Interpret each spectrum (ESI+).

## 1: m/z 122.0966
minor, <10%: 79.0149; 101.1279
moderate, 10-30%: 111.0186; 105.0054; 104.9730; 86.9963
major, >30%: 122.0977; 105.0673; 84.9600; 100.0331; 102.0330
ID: Ion formula probably C8H12N+. Some main peaks are unassigned, so the spectrum may be mixed. It comes off at 1.4 min.

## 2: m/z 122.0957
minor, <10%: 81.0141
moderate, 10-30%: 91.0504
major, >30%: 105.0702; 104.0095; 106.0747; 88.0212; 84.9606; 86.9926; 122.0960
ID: Ion formula probably C8H12N+. Some main peaks are unassigned, so the spectrum may be mixed. It comes off at 1.8 min.

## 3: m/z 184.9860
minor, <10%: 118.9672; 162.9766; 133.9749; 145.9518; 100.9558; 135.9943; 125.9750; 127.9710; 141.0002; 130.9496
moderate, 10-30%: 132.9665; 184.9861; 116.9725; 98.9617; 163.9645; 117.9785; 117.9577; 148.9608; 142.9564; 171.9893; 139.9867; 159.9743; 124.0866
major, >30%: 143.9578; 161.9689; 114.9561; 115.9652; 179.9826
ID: Reads as inorganic or metal-containing ion. Estimated probability 0.80. It comes off at 10.0 min.

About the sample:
Organism or sample type: Porites lobata
Acquired on: maXis
Study design: Untargeted positive-mode LC-MS profiling of a marine tide pool community in Hawaii, sampling corals and surrounding sea water. Samples from Montipora capitata, Montipora flabellata and Porites lobata are compared with day and night water blanks.
Sample metadata: method: positive mode LC-MS, maXis
Project: Waiopae Positive LCMS profile
